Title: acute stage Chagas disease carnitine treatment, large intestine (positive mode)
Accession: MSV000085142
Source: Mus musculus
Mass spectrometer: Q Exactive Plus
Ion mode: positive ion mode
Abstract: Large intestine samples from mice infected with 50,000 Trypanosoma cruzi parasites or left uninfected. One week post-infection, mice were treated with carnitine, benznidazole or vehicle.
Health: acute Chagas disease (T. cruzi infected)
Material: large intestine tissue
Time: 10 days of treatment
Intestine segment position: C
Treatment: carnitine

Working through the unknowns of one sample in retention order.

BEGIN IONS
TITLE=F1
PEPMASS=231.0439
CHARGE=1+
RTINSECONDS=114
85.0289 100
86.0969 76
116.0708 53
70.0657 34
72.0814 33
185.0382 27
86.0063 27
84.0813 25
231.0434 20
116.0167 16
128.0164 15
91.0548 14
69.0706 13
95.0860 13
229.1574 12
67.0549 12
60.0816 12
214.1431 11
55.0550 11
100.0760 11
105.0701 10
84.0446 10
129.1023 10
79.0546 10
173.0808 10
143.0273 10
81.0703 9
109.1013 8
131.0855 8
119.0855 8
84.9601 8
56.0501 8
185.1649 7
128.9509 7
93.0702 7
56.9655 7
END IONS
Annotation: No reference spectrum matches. No formula scored well. Neutral losses: CH2O2 to 185.0382. By mass alone: 116.0708 C5H10NO2+, 105.0701 C8H9+, 100.0760 C5H10NO+, 95.0860 C7H11+, 93.0702 C7H9+, 91.0548 C7H7+, 85.0289 C4H5O2+, 84.0813 C5H10N+, 84.0446 C4H6NO+, 81.0703 C6H9+, 79.0546 C6H7+, 72.0814 C4H10N+, 70.0657 C4H8N+, 69.0706 C5H9+, 67.0549 C5H7+, 56.0501 C3H6N+, 55.0550 C4H7+.

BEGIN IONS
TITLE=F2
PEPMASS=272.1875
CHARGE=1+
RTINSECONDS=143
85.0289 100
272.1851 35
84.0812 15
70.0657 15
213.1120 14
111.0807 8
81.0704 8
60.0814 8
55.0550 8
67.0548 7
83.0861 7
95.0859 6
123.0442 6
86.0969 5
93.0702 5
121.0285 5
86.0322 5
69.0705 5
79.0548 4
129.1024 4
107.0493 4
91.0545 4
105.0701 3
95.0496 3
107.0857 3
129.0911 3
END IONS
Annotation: Ion C14H26NO4+, likely [M+H]+ of C14H25NO4; structure open. Confidence 0.71.
Peaks:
- 272.1851: C14H26NO4+ (precursor)
- 213.1120: C11H17O4+ loss of C3H9N
- 123.0442: C7H7O2+ loss of C7H19NO2
- 121.0285: C7H5O2+ loss of C7H21NO2
- 111.0807: C7H11O+ loss of C7H15NO3
- 107.0493: C7H7O+ loss of C7H19NO3
- 95.0859: C7H11+ loss of C7H15NO4
- 93.0702: C7H9+ loss of C7H17NO4
- 86.0969: C5H12N+ loss of C9H14O4
- 85.0289: C4H5O2+ loss of C10H21NO2
- 84.0812: C5H10N+ loss of C9H16O4
- 83.0861: C6H11+ loss of C8H15NO4
- 81.0704: C6H9+ loss of C8H17NO4
- 79.0548: C6H7+ loss of C8H19NO4
- 70.0657: C4H8N+
- 69.0705: C5H9+
- 67.0548: C5H7+
- 60.0814: C3H10N+
- 55.0550: C4H7+

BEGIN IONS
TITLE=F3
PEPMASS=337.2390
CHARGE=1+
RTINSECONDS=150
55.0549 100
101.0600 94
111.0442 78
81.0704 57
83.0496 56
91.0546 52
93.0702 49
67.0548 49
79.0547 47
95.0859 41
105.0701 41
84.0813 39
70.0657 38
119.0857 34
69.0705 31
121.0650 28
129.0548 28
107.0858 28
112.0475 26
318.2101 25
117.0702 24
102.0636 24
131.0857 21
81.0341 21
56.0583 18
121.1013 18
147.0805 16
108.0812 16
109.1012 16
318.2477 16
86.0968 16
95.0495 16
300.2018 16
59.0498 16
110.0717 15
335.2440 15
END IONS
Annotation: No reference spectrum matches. No formula scored well. By mass alone: 131.0857 C10H11+, 129.0548 C6H9O3+, 121.1013 C9H13+, 121.0650 C8H9O+, 119.0857 C9H11+, 117.0702 C9H9+, 111.0442 C6H7O2+, 110.0717 C5H8N3+, 109.1012 C8H13+, 108.0812 C7H10N+, 107.0858 C8H11+, 105.0701 C8H9+, 101.0600 C5H9O2+, 95.0859 C7H11+, 95.0495 C6H7O+, 93.0702 C7H9+, 91.0546 C7H7+, 86.0968 C5H12N+, 84.0813 C5H10N+, 83.0496 C5H7O+, 81.0704 C6H9+, 81.0341 C5H5O+, 79.0547 C6H7+, 70.0657 C4H8N+, 69.0705 C5H9+, 67.0548 C5H7+, 59.0498 C3H7O+, 55.0549 C4H7+.

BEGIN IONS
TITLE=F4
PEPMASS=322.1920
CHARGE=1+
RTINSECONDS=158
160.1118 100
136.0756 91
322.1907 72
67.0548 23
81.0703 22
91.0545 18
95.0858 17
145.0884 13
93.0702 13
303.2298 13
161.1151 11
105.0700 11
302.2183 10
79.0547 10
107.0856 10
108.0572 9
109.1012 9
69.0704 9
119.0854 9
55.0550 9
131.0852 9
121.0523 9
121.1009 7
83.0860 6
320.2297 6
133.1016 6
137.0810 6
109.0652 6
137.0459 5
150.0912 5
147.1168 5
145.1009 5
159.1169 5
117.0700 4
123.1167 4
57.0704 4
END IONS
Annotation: Best ion formula, uncertain: C20H24N3O+. Confidence 0.86.
Peaks:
- 322.1907: C20H24N3O+ (precursor)
- 160.1118: C11H14N+ loss of C9H10N2O
- 159.1169: C12H15+ loss of C8H9N3O
- 150.0912: C9H12NO+ loss of C11H12N2
- 147.1168: C11H15+ loss of C9H9N3O
- 145.1009: C11H13+ loss of C9H11N3O
- 145.0884: C10H11N+•
- 136.0756: C8H10NO+ loss of C12H14N2
- 133.1016: C10H13+ loss of C10H11N3O
- 131.0852: C10H11+ loss of C10H13N3O
- 123.1167: C9H15+ loss of C11H9N3O
- 121.1009: C9H13+
- 119.0854: C9H11+
- 117.0700: C9H9+
- 109.1012: C8H13+
- 109.0652: C7H9O+
- 107.0856: C8H11+
- 105.0700: C8H9+
- 95.0858: C7H11+
- 93.0702: C7H9+
- 91.0545: C7H7+
- 83.0860: C6H11+
- 81.0703: C6H9+
- 79.0547: C6H7+
- 69.0704: C5H9+
- 67.0548: C5H7+
- 57.0704: C4H9+
- 55.0550: C4H7+

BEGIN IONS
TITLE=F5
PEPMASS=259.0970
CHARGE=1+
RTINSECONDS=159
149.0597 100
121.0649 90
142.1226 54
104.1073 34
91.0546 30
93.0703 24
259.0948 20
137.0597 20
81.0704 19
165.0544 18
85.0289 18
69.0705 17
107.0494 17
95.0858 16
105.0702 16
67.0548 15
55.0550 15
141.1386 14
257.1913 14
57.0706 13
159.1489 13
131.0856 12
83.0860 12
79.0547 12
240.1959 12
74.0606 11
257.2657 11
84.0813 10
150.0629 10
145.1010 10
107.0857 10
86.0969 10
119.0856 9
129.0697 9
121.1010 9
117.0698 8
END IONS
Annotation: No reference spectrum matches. No formula scored well. By mass alone: 145.1010 C11H13+, 131.0856 C10H11+, 129.0697 C10H9+, 121.1010 C9H13+, 121.0649 C8H9O+, 119.0856 C9H11+, 117.0698 C9H9+, 107.0857 C8H11+, 107.0494 C7H7O+, 105.0702 C8H9+, 104.1073 C5H14NO+, 95.0858 C7H11+, 93.0703 C7H9+, 91.0546 C7H7+, 86.0969 C5H12N+, 85.0289 C4H5O2+, 84.0813 C5H10N+, 81.0704 C6H9+, 79.0547 C6H7+, 74.0606 C3H8NO+, 69.0705 C5H9+, 67.0548 C5H7+, 57.0706 C4H9+, 55.0550 C4H7+.

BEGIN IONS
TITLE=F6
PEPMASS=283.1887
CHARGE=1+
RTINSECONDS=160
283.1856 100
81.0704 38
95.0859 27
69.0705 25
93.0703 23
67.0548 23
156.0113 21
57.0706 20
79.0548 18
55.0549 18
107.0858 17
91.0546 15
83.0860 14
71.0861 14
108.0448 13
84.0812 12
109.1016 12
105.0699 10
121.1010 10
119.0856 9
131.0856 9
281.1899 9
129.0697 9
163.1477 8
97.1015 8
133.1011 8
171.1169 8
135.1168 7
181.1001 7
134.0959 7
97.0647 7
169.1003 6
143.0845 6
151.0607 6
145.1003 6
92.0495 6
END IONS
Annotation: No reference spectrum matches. No formula scored well. By mass alone: 151.0607 C5H11O5+, 135.1168 C10H15+, 133.1011 C10H13+, 121.1010 C9H13+, 119.0856 C9H11+, 107.0858 C8H11+, 105.0699 C8H9+, 97.1015 C7H13+, 92.0495 C6H6N+, 84.0812 C5H10N+, 83.0860 C6H11+, 81.0704 C6H9+, 79.0548 C6H7+, 71.0861 C5H11+, 69.0705 C5H9+, 67.0548 C5H7+, 57.0706 C4H9+, 55.0549 C4H7+.

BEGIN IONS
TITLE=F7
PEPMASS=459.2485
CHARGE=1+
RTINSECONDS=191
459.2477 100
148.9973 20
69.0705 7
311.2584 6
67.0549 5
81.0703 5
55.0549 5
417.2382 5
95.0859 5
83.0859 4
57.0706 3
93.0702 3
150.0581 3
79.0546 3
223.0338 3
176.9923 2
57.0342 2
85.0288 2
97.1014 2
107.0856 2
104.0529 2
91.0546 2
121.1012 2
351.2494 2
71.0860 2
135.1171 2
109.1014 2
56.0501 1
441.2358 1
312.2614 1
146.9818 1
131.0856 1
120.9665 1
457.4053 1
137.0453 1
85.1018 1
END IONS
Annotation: Ion C21H41NaO7P+, likely [M+Na]+ of C21H41O7P; structure open. Likely class: Glycerophospholipids. Confidence 0.89.
Candidates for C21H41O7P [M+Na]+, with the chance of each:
- CCCCCCC=CCCCCCCCC(=O)OCC(O)COP(=O)(O)OCC (in silico) (0.19)
- other (0.81)
Peaks:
- 459.2477: C21H41NaO7P+ (precursor)
- 417.2382: C19H39NaO6P+ loss of C2H2O
- 311.2584: C19H35O3+ loss of C2H6NaO4P
- 223.0338: C5H13NaO6P+
- 176.9923: C3H7NaO5P+
- 148.9973: C2H7NaO4P+
- 146.9818: C2H5NaO4P+
- 135.1171: C10H15+
- 131.0856: C10H11+
- 121.1012: C9H13+
- 109.1014: C8H13+
- 107.0856: C8H11+
- 97.1014: C7H13+
- 95.0859: C7H11+
- 93.0702: C7H9+
- 91.0546: C7H7+
- 85.0288: C4H5O2+
- 83.0859: C6H11+
- 81.0703: C6H9+
- 79.0546: C6H7+
- 71.0860: C5H11+
- 69.0705: C5H9+
- 67.0549: C5H7+
- 57.0706: C4H9+
- 57.0342: C3H5O+
- 55.0549: C4H7+

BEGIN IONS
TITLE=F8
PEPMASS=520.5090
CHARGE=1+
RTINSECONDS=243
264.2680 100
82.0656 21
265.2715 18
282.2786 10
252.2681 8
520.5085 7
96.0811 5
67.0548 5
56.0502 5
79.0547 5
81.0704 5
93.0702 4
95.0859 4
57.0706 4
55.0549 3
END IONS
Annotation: Ion formula C34H66NO2+; adduct and structure open.

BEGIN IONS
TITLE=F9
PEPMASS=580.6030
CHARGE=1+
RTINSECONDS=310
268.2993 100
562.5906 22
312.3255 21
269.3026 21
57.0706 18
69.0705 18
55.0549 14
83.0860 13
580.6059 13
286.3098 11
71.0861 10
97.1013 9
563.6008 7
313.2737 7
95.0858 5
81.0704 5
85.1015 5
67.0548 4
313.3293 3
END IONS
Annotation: Ion C38H78NO2+, likely [M+H]+ of C38H77NO2; structure open.

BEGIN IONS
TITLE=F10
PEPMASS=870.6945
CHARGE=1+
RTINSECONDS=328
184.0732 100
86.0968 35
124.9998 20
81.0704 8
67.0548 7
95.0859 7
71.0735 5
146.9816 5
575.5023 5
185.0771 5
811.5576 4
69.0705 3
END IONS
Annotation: Ion C50H97NO8P+, likely [M+H]+ of C50H96NO8P; structure open. Likely class: Glycerophospholipids. This scan alone may not settle the call. Confidence 0.91.
Peaks:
- 575.5023: C37H67O4+
- 184.0732: C5H15NO4P+
- 124.9998: C2H6O4P+
- 95.0859: C7H11+
- 86.0968: C5H12N+
- 81.0704: C6H9+
- 67.0548: C5H7+

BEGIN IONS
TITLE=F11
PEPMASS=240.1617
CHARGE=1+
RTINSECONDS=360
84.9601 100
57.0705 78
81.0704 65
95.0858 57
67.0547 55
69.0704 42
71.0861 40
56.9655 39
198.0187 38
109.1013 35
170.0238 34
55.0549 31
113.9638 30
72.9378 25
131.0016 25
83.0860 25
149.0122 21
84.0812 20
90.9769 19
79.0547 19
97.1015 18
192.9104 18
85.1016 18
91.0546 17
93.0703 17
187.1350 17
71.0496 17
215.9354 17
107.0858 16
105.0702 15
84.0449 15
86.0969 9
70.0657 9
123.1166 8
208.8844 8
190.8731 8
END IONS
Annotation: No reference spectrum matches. No formula scored well. By mass alone: 105.0702 C8H9+, 97.1015 C7H13+, 93.0703 C7H9+, 91.0546 C7H7+, 86.0969 C5H12N+, 85.1016 C6H13+, 84.0812 C5H10N+, 84.0449 C4H6NO+, 83.0860 C6H11+, 81.0704 C6H9+, 79.0547 C6H7+, 71.0861 C5H11+, 71.0496 C4H7O+, 70.0657 C4H8N+, 69.0704 C5H9+, 67.0547 C5H7+, 57.0705 C4H9+, 55.0549 C4H7+.
